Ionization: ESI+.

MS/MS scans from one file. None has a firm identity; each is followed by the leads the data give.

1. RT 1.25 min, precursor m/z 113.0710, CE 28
vs [>60%] | 70.065 [C4H8N+ (loss of HNCO)], 72.937
s [25-60%] | 86.060 [C4H8NO+ (loss of HCN)], 90.948, 96.044 [C5H6NO+ (loss of NH3)], 96.081, 113.071 [C5H9N2O+ (precursor)]
What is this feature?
Tentative composition C5H9N2O+. (p = 0.70).
Ranked candidates for C5H8N2O [M+H]+: 4,5-dimethyl-1,5-dihydroimidazol-2-one, CC1=NC(=O)NC1C 32%; 4-methyl-3,4-dihydro-1H-pyrimidin-2-one, CC1C=CNC(=O)N1 3%; not listed 65%

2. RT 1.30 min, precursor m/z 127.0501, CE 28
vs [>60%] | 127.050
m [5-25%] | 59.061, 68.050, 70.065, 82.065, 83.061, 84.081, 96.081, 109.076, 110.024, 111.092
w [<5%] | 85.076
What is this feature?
C5H7N2O2+; most likely C5H6N2O2 as [M+H]+. No structure assigned.

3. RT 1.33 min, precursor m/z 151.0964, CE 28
vs [>60%] | 89.060 [C4H9O2+ (loss of C2H6O2)]
s [25-60%] | 105.963
Which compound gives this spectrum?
Composition C6H15O4+; not identified further. (p = 1.00).
Ranked candidates for C6H14O4 [M+H]+: Triethylene glycol, OCCOCCOCCO 21%; not listed 79%

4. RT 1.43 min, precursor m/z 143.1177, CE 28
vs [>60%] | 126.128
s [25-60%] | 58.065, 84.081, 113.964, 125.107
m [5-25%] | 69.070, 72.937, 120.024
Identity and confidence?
Tentative composition C7H15N2O+. Much of the strong signal is not assigned to this ion.

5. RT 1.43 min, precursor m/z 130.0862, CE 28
vs [>60%] | 84.081 [C5H10N+ (loss of CH2O2)]
s [25-60%] | 85.076, 97.008
m [5-25%] | 58.065 [C3H8N+ (loss of C3H4O2)], 72.081 [C4H10N+ (loss of C2H2O2)], 83.061, 86.060 [C4H8NO+ (loss of C2H4O)], 86.097 [C5H12N+ (loss of CO2)], 90.055 [C3H8NO2+ (loss of C3H4)], 112.112, 114.055 [C5H8NO2+ (loss of CH4)], 120.023, 125.961, 130.086 [C6H12NO2+ (precursor)]
Annotation?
C6H12NO2+; most likely C6H11NO2 as [M+H]+. No structure assigned. Likely class: Carboxylic acids and derivatives. (p = 0.82)

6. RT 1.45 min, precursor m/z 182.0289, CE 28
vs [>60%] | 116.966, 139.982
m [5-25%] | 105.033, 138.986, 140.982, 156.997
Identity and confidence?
Reads as inorganic or metal-containing ion. (p = 0.80)

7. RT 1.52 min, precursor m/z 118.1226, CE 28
vs [>60%] | 58.065 [C3H8N+ (loss of C3H8O)], 59.061
s [25-60%] | 59.073
Annotation?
Tentative composition C6H16NO+. (p = 0.85)

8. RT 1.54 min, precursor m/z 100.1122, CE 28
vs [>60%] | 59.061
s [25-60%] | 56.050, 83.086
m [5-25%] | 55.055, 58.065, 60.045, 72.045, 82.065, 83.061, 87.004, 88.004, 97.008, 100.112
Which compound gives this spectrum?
C6H14N+; most likely C6H13N as [M+H]+. No structure assigned. Much of the strong signal is not assigned to this ion.

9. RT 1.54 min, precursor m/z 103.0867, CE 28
vs [>60%] | 56.050 [C3H6N+ (loss of CH5NO)], 97.008
s [25-60%] | 58.066 [C3H8N+ (loss of CH3NO)], 59.061 [C2H7N2+ (loss of C2H4O)], 60.045 [C2H6NO+ (loss of C2H5N)], 103.087 [C4H11N2O+ (precursor)]
m [5-25%] | 72.045 [C3H6NO+ (loss of CH5N)], 84.081
What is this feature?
Tentative composition C4H11N2O+. (p = 0.71)

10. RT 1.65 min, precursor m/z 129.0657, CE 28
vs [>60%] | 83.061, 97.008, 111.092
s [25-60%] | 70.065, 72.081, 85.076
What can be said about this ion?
C5H9N2O2+; most likely C5H8N2O2 as [M+H]+. No structure assigned. Much of the strong signal is not assigned to this ion.

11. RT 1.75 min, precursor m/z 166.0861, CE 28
vs [>60%] | 120.081 [C8H10N+ (loss of CH2O2)]
m [5-25%] | 111.092, 141.978
What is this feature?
C9H12NO2+; most likely C9H11NO2 as [M+H]+. No structure assigned. (p = 0.98).
Ranked candidates for C9H11NO2 [M+H]+: Phenylalanine, NC(Cc1ccccc1)C(=O)O 27%; not listed 73%

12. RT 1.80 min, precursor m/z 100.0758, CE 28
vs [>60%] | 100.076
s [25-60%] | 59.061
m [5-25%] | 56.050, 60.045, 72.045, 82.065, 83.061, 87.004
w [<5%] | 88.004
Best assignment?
Composition C5H10NO+; not identified further.

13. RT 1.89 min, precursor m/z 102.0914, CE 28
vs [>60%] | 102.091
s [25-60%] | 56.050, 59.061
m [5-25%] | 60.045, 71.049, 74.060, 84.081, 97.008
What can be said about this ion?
Tentative composition C5H12NO+.

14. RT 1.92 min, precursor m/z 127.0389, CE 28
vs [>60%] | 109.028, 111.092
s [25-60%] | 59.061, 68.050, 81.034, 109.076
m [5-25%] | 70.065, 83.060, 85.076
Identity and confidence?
Mass differences fit H2O to 109.028, CH2O2 to 81.034. By mass alone: 109.028 C6H5O2+, 81.034 C5H5O+. No formula scored well. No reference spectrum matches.

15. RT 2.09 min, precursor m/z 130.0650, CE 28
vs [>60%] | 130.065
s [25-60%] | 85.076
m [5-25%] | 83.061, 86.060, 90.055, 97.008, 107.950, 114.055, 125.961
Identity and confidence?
No formula scored well. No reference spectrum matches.

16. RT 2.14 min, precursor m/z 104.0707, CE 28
vs [>60%] | 76.040 [C2H6NO2+ (loss of C2H4)]
s [25-60%] | 72.045 [C3H6NO+ (loss of CH4O)]
What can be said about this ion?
Composition C4H10NO2+; not identified further. Possibly formed in the source. (p = 0.99)

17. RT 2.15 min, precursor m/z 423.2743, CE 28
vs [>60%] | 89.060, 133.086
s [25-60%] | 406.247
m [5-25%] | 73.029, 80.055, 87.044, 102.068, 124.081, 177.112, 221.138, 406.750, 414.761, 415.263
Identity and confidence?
Mass differences fit NH3 to 406.247. By mass alone: 133.086 C6H13O3+, 89.060 C4H9O2+, 87.044 C4H7O2+, 73.029 C3H5O2+. Often a marker: 133.086 (polyethylene glycol unit), 89.060 (polyethylene glycol unit); isomers are possible. No formula scored well. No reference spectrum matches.

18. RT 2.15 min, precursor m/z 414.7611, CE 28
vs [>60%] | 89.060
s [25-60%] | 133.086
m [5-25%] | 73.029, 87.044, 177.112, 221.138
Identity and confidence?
By mass alone: 133.086 C6H13O3+, 89.060 C4H9O2+, 87.044 C4H7O2+, 73.029 C3H5O2+. Often a marker: 133.086 (polyethylene glycol unit), 89.060 (polyethylene glycol unit); isomers are possible. No formula scored well. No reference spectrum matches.

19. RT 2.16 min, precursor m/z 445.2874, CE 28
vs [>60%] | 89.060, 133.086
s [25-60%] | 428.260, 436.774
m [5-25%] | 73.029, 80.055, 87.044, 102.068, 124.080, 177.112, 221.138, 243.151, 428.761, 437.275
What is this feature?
Mass differences fit NH3 to 428.260. By mass alone: 133.086 C6H13O3+, 89.060 C4H9O2+, 87.044 C4H7O2+, 73.029 C3H5O2+. Often a marker: 133.086 (polyethylene glycol unit), 89.060 (polyethylene glycol unit); isomers are possible. No formula scored well. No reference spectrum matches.

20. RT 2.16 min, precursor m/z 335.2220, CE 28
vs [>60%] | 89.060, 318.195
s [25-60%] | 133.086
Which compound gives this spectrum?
Tentative composition C20H31O4+. (p = 0.62)

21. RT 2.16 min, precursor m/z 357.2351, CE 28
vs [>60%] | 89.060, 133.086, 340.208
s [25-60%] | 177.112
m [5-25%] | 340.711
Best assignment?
Mass differences fit NH3 to 340.208. By mass alone: 133.086 C6H13O3+, 89.060 C4H9O2+. Often a marker: 133.086 (polyethylene glycol unit), 89.060 (polyethylene glycol unit); isomers are possible. No formula scored well. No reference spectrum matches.

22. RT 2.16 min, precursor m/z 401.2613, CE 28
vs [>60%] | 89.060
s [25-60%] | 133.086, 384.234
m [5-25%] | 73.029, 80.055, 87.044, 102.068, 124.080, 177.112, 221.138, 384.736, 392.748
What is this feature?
Mass differences fit NH3 to 384.234. By mass alone: 133.086 C6H13O3+, 89.060 C4H9O2+, 87.044 C4H7O2+, 73.029 C3H5O2+. Often a marker: 133.086 (polyethylene glycol unit), 89.060 (polyethylene glycol unit); isomers are possible. Tentative formulas, best first: C18H38N2NaO6+, score 0.39. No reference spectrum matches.

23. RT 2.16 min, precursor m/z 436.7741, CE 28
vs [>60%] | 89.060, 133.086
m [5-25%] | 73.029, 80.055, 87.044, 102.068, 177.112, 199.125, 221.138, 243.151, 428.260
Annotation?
By mass alone: 133.086 C6H13O3+, 89.060 C4H9O2+, 87.044 C4H7O2+, 73.029 C3H5O2+. Often a marker: 133.086 (polyethylene glycol unit), 89.060 (polyethylene glycol unit); isomers are possible. No formula scored well. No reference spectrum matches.

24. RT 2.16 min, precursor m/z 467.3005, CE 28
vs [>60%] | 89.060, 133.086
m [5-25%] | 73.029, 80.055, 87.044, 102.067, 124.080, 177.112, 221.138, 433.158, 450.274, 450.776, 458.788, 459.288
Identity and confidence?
Mass differences fit NH3 to 450.274. By mass alone: 133.086 C6H13O3+, 89.060 C4H9O2+, 87.044 C4H7O2+, 73.029 C3H5O2+. Often a marker: 133.086 (polyethylene glycol unit), 89.060 (polyethylene glycol unit); isomers are possible. Tentative formulas, best first: C26H43O7+, score 0.17. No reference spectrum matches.

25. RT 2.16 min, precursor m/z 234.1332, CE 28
vs [>60%] | 104.071 [C4H10NO2+ (loss of C6H10O3)]
m [5-25%] | 88.039 [C3H6NO2+ (loss of C7H14O3)], 130.050 [C5H8NO3+ (loss of C5H12O2)], 184.096 [C9H14NO3+ (loss of CH6O2)], 202.107 [C9H16NO4+ (loss of CH4O)], 216.122 [C10H18NO4+ (loss of H2O)], 234.133 [C10H20NO5+ (precursor)]
w [<5%] | 72.045 [C3H6NO+ (loss of C7H14O4)], 85.065, 103.075 [C5H11O2+ (loss of C5H9NO3)], 105.074, 116.034, 124.076, 198.112 [C10H16NO3+ (loss of 2 H2O)]
What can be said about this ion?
Tentatively Methyl pantothenate, COC(=O)CCNC(=O)C(O)C(C)(C)CO (C10H19NO5, [M+H]+). Likely class: Carboxylic acids and derivatives. (p = 0.65).
Ranked candidates for C10H19NO5 [M+H]+: Methyl pantothenate, COC(=O)CCNC(=O)C(O)C(C)(C)CO 65%; not listed 35%

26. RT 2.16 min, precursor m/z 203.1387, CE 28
vs [>60%] | 132.102 [C6H14NO2+ (loss of C3H5NO)]
s [25-60%] | 72.081 [C4H10N+ (loss of C5H9NO3)]
m [5-25%] | 143.118 [C7H15N2O+ (loss of C2H4O2)]
What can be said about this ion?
C9H19N2O3+; most likely C9H18N2O3 as [M+H]+. No structure assigned. (p = 0.98).
Ranked candidates for C9H18N2O3 [M+H]+: COC(=O)C(NC(=O)C(C)N)C(C)C (in silico) 15%; not listed 85%

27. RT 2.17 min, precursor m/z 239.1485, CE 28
vs [>60%] | 89.060 [C4H9O2+ (loss of C6H14O4)]
s [25-60%] | 133.086 [C6H13O3+ (loss of C4H10O3)]
What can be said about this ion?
Composition C10H23O6+; not identified further. Possibly formed in the source. (p = 0.90)

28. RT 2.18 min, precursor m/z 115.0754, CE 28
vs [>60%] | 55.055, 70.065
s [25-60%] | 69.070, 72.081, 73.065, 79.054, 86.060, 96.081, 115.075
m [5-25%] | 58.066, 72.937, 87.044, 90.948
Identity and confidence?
Mass differences fit 2 H2O to 79.054, C2H2O to 73.065, CH2O2 to 69.070, C2H4O2 to 55.055. By mass alone: 87.044 C4H7O2+, 86.060 C4H8NO+, 73.065 C4H9O+, 70.065 C4H8N+, 69.070 C5H9+, 58.066 C3H8N+, 55.055 C4H7+. Often a marker: 70.065 (proline immonium); isomers are possible. No formula scored well. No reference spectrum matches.

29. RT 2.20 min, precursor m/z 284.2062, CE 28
vs [>60%] | 239.148 [C10H23O6+ (loss of C2H7N)]
s [25-60%] | 89.060 [C4H9O2+ (loss of C8H21NO4)], 133.086 [C6H13O3+ (loss of C6H17NO3)]
What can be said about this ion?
Tentatively 3,6,9,12,15-Pentaoxaheptadecan-1-ol, CCOCCOCCOCCOCCOCCO (C12H26O6, [M+NH4]+). (p = 0.54).
Ranked candidates for C12H26O6 [M+NH4]+: 3,6,9,12,15-Pentaoxaheptadecan-1-ol, CCOCCOCCOCCOCCOCCO 54%; not listed 46%
